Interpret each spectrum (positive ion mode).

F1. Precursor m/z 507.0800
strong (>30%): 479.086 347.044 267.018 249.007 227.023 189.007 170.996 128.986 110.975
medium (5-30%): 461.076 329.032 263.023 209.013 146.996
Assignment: Reads as metal adduct ion. Estimated probability 0.75. RT = 1.5 min

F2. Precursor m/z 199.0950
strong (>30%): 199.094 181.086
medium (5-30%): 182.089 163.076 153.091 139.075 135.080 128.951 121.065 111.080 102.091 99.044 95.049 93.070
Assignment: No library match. Formula: undetermined. Fragments with one fitting formula: 93.070 C7H9+. RT = 1.4 min

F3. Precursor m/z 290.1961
strong (>30%): 139.039 [C7H7O3+] 123.044 [C7H7O2+]
medium (5-30%): 259.115 207.065 165.055 147.044 [C9H7O2+]
weak (<5%): 161.060
Assignment: Tentative composition C14H28NO5+. This scan alone may not settle the call. Estimated probability 0.75. RT = 1.4 min

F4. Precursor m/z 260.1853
strong (>30%): 241.038 225.112 207.102 167.070 143.107 [C8H15O2+] 139.075 [C8H11O2+] 129.055 [C6H9O3+] 125.060 [C7H9O2+] 123.080 99.044 [C5H7O2+] 97.065 [C6H9O+] 95.049 [C6H7O+]
medium (5-30%): 151.076 109.065 [C7H9O+]
Assignment: C13H26NO4+; most likely C13H22O4 as [M+NH4]+. No structure assigned. This scan alone may not settle the call. Estimated probability 0.76. RT = 1.6 min

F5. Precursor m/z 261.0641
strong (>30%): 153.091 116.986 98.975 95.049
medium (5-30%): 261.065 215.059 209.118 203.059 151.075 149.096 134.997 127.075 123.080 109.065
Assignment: Reads as calcium adduct ion (CaC9H17O6+). Estimated probability 0.55. RT = 1.4 min

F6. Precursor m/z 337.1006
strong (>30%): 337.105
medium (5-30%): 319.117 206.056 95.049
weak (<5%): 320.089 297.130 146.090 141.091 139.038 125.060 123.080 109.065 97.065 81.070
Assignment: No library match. Formula: undetermined. Fragments with one fitting formula: 125.060 C7H9O2+, 81.070 C6H9+. RT = 1.6 min

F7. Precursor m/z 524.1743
strong (>30%): 303.086 [C16H15O6+]
medium (5-30%): 304.089 181.049 [C9H9O4+] 151.039 [C8H7O3+] 139.039 [C7H7O3+] 123.044 [C7H7O2+]
weak (<5%): 323.147 283.152 165.054 [C9H9O3+]
Assignment: C24H30NO12+; most likely C24H26O12 as [M+NH4]+. No structure assigned. Estimated probability 0.89. RT = 1.5 min

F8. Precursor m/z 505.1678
strong (>30%): 505.167 [C23H30NaO11+ (precursor)] 203.053 [C6H12NaO6+]
medium (5-30%): 325.105 [C17H18NaO5+] 217.039 204.056 140.068 137.060 [C8H9O2+]
Assignment: [M+Na]+ of C23H30O11; a weak lead is Hovetrichoside A, COc1cc(C(CO)C(OC2OC(CO)C(O)C(O)C2O)c2ccc(O)c(OC)c2)ccc1O or something close to it. Estimated probability 0.61. RT = 1.6 min.
Possible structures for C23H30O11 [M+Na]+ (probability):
  0.61 Hovetrichoside A, COc1cc(C(CO)C(OC2OC(CO)C(O)C(O)C2O)c2ccc(O)c(OC)c2)ccc1O
  0.39 something else

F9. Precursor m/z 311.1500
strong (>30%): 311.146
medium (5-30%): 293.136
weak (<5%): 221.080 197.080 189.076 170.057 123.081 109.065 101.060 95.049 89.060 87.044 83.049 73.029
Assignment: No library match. Formula: undetermined. Fragments with one fitting formula: 89.060 C4H9O2+, 87.044 C4H7O2+, 73.029 C3H5O2+. RT = 1.6 min

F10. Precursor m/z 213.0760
strong (>30%): 167.070 [C9H11O3+] 163.039 [C9H7O3+] 155.070 [C8H11O3+] 140.047 [C7H8O3+•] 135.080 [C9H11O+] 107.049 [C7H7O+]
medium (5-30%): 213.076 [C10H13O5+ (precursor)] 195.102 163.075 153.091 135.044 [C8H7O2+] 99.044 [C5H7O2+] 95.049 [C6H7O+] 93.070 [C7H9+]
Assignment: [M+H]+ of C10H12O5; best candidate, uncertain: Danielone, COc1cc(C(=O)CO)cc(OC)c1O. Estimated probability 0.67. RT = 1.6 min.
Possible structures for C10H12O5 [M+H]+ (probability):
  0.67 Danielone, COc1cc(C(=O)CO)cc(OC)c1O
  0.33 something else

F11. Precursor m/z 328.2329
strong (>30%): 283.175 [C12H27O7+] 133.086 [C6H13O3+] 89.060 [C4H9O2+]
medium (5-30%): 328.234 [C14H34NO7+ (precursor)] 284.178 195.123 [C8H19O5+] 177.112 [C8H17O4+]
weak (<5%): 239.149 [C10H23O6+] 134.089 90.063
Assignment: [M+NH4]+ of C14H30O7; best candidate, uncertain: CCOCCOCCOCCOCCOCCOCCO. Estimated probability 0.63. RT = 1.6 min.
Possible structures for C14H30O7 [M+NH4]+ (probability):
  0.63 CCOCCOCCOCCOCCOCCOCCO
  0.37 something else

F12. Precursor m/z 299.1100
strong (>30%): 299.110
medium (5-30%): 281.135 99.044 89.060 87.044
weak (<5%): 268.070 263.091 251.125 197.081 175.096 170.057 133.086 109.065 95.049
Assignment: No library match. Formula: undetermined. Fragments with one fitting formula: 89.060 C4H9O2+, 87.044 C4H7O2+. RT = 1.6 min

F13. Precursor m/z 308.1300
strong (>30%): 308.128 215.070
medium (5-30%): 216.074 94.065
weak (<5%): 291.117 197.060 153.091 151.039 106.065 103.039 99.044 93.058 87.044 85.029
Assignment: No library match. Tentative formulas, best first: C19H18NO3+ (83% of fragment height); C16H22NO3S+ (79% of fragment height). If right, neutral C19H17NO3, [M+H]+. Assuming C19H18NO3+: fragment formulas: 215.070 C13H11O3+, 197.060 C13H9O2+, 153.091 C9H13O2+, 106.065 C7H8N+, 99.044 C5H7O2+, 94.065 C6H8N+, 87.044 C4H7O2+, 85.029 C4H5O2+. RT = 1.7 min

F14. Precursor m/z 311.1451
strong (>30%): 311.146 [C14H24NaO6+ (precursor)]
medium (5-30%): 181.084 [C8H14NaO3+]
weak (<5%): 294.136 293.135 [C14H22NaO5+] 267.120 [C12H20NaO5+] 183.031 147.115 139.039 [C7H7O3+] 133.085 [C6H13O3+] 109.101 [C8H13+] 99.044 [C5H7O2+] 97.064 [C6H9O+] 89.060 [C4H9O2+] 73.029 [C3H5O2+]
Assignment: Tentative composition C14H24NaO6+. This scan alone may not settle the call. Estimated probability 0.68. RT = 1.4 min

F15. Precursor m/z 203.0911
strong (>30%): 167.070 [C9H11O3+] 139.075 [C8H11O2+]
medium (5-30%): 140.079 121.101 121.065 [C8H9O+] 111.080 [C7H11O+] 107.086 [C8H11+] 93.070 [C7H9+] 83.086 [C6H11+] 62.060
weak (<5%): 149.096 79.054 55.055 55.018
Assignment: C9H15O5+; most likely C9H14O5 as [M+H]+. No structure assigned. Estimated probability 0.87. RT = 1.6 min

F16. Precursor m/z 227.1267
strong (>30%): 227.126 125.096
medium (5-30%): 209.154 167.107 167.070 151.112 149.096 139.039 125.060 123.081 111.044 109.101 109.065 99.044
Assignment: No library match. Tentative formulas, best first: C12H19O4+ (91% of fragment height). Assuming C12H19O4+: assigned ions: 167.107 C10H15O2+, 167.070 C9H11O3+, 151.112 C10H15O+, 149.096 C10H13O+, 139.039 C7H7O3+, 125.060 C7H9O2+, 111.044 C6H7O2+, 109.101 C8H13+, 109.065 C7H9O+, 99.044 C5H7O2+. RT = 1.6 min

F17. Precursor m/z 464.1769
strong (>30%): 145.050 [C6H9O4+] 127.039 [C6H7O3+] 103.039 [C4H7O3+] 85.029 [C4H5O2+]
medium (5-30%): 249.076 [C13H13O5+] 247.081 [C10H15O7+] 231.065 [C13H11O4+] 207.065 [C11H11O4+] 187.060 [C8H11O5+] 169.050 [C8H9O4+] 163.060 [C6H11O5+] 109.028 [C6H5O2+] 99.044 [C5H7O2+] 97.029 [C5H5O2+]
Assignment: [M+NH4]+ of C19H26O12; a weak lead is COc1cc(OC2OC(COC(=O)CC(C)(O)CC(=O)O)C(O)C(O)C2O)ccc1O or something close to it. Estimated probability 0.51. RT = 1.6 min.
Possible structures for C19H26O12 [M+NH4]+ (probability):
  0.28 COc1cc(OC2OC(COC(=O)CC(C)(O)CC(=O)O)C(O)C(O)C2O)ccc1O
  0.72 something else

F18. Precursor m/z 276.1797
strong (>30%): 259.116 241.108 235.169 230.139 [C11H20NO4+] 223.133 [C13H19O3+] 223.097 177.090 [C11H13O2+] 176.119 [C12H16O+•] 130.087 [C6H12NO2+] 99.080 [C6H11O+] 99.044 [C5H7O2+] 95.049 [C6H7O+] 84.081 [C5H10N+] 74.097 [C4H12N+]
Assignment: Tentative composition C13H26NO5+. This scan alone may not settle the call. Estimated probability 0.88. RT = 1.5 min

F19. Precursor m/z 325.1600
strong (>30%): 325.162 [C15H26NaO6+ (precursor)]
medium (5-30%): 307.151 [C15H24NaO5+]
weak (<5%): 308.155 307.115 289.139 257.069 87.044 [C4H7O2+]
Assignment: C15H26NaO6+; most likely C15H26O6 as [M+Na]+. No structure assigned. Estimated probability 0.86. RT = 1.6 min

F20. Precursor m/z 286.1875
strong (>30%): 87.044 [C4H7O2+]
medium (5-30%): 237.134 [C10H21O6+] 219.123 [C10H19O5+] 131.070 [C6H11O3+]
weak (<5%): 241.074 88.048
Assignment: Tentative composition C11H28NO7+. This scan alone may not settle the call. Estimated probability 0.62. RT = 1.4 min

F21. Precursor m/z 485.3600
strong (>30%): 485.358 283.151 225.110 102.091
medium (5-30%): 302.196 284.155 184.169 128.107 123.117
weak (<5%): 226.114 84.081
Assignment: [M+H]+ of C26H48N2O6; a weak lead is CC1(C)CC(OC(=O)CCC(=O)OC2CC(C)(C)N(CCO)C(C)(C)C2)CC(C)(C)N1CCO or something close to it. RT = 1.4 min

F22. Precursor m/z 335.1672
strong (>30%): 335.168 [C13H28NaO8+ (precursor)] 303.141 [C12H24NaO7+]
medium (5-30%): 304.145 243.018 168.074 167.070 [C9H11O3+] 145.086 [C7H13O3+] 138.063 137.060 [C8H9O2+] 127.075 [C7H11O2+] 99.044 [C5H7O2+] 71.050 [C4H7O+]
weak (<5%): 281.138 95.049
Assignment: Tentative composition C13H28NaO8+. Estimated probability 0.51. RT = 1.7 min

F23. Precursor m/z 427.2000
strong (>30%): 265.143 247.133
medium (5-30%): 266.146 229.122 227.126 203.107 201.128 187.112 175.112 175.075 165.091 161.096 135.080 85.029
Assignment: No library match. Formula: undetermined. Fragments with one fitting formula: 85.029 C4H5O2+. RT = 1.5 min

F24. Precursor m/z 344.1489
strong (>30%): 344.149 [C19H22NO5+ (precursor)] 285.112 [C17H17O4+] 211.076 [C14H11O2+] 193.050 [C10H9O4+] 181.050 [C9H9O4+] 165.055 [C9H9O3+] 163.076 [C10H11O2+] 123.044 [C7H7O2+]
medium (5-30%): 263.107 [C18H15O2+] 225.092 [C15H13O2+] 212.079 147.044 [C9H7O2+] 105.034 [C7H5O+] 87.044 [C4H7O2+]
Assignment: C19H22NO5+; most likely C19H18O5 as [M+NH4]+. No structure assigned. Estimated probability 0.80. RT = 1.6 min

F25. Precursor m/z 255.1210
strong (>30%): 255.120 [C11H20NaO5+ (precursor)]
medium (5-30%): 237.110 [C11H18NaO4+] 233.011
weak (<5%): 237.075 219.102 209.118 195.101 [C11H15O3+] 191.105 [C10H16NaO2+] 177.091 [C11H13O2+] 149.096 [C10H13O+] 125.060 [C7H9O2+] 123.080 109.065 [C7H9O+] 99.044 [C5H7O2+]
Assignment: C11H20NaO5+; most likely C11H20O5 as [M+Na]+. No structure assigned. This scan alone may not settle the call. Estimated probability 0.73. RT = 1.6 min

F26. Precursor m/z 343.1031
strong (>30%): 181.050 [C9H9O4+]
medium (5-30%): 325.092 [C15H17O8+] 283.175 211.076 [C14H11O2+] 182.053 163.076 [C10H11O2+] 155.071 [C8H11O3+] 144.102 140.047 133.086 [C6H13O3+] 105.034 [C7H5O+] 89.060 [C4H9O2+] 87.044 [C4H7O2+] 81.034 [C5H5O+]
Assignment: [M+H-H2O]+ of C15H20O10; a weak lead is COc1cc(C(=O)OCC2OC(O)C(O)C(O)C2O)cc(OC)c1O or something close to it. Estimated probability 0.54. RT = 1.5 min.
Possible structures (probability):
  0.54 COc1cc(C(=O)OCC2OC(O)C(O)C(O)C2O)cc(OC)c1O as [M+H-H2O]+
  0.09 Benzoic acid + 1O, 2MeO, O-Hex, COc1cc(C(=O)OC2OC(CO)C(O)C(O)C2O)cc(OC)c1O as [M+H-H2O]+
  0.03 COc1cc2cc(OC)c1OC1OC(COC2=O)C(O)C(O)C1O as [M+H]+
  0.34 something else

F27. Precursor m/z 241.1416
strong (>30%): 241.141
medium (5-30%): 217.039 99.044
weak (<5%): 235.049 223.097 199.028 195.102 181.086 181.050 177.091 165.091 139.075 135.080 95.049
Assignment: Tentative composition C11H22NaO4+. Another ion of the same compound would help confirm this. RT = 1.6 min

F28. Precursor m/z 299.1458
strong (>30%): 299.146 [C13H24NaO6+ (precursor)]
medium (5-30%): 281.136 [C13H22NaO5+] 251.125 [C12H20NaO4+] 197.078 [C8H14NaO4+] 89.060 [C4H9O2+] 87.044 [C4H7O2+]
weak (<5%): 283.174 282.139 241.106 [C10H18NaO5+] 167.068 [C7H12NaO3+] 139.039 [C7H7O3+] 133.086 [C6H13O3+] 123.042 [C5H8NaO2+] 111.042 [C4H8NaO2+]
Assignment: C13H24NaO6+; most likely C13H24O6 as [M+Na]+. No structure assigned. This scan alone may not settle the call. Estimated probability 0.84. RT = 1.5 min

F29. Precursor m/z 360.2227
strong (>30%): 87.044 [C4H7O2+]
medium (5-30%): 219.123 175.097 [C8H15O4+] 163.075 [C10H11O2+] 131.070 [C6H11O3+] 113.060 [C6H9O2+] 89.060 [C4H9O2+]
weak (<5%): 307.175 [C14H27O7+] 217.038 181.050 [C9H9O4+] 133.086 88.047 73.065 73.029
Assignment: Tentative composition C14H34NO9+. Estimated probability 0.58. RT = 1.6 min

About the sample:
Organism: Homo sapiens
Instrument: Q Exactive
Method: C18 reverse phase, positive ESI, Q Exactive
Extract: ethanol-water (9:1)
Time: day 1
Material: arm skin swab
Repository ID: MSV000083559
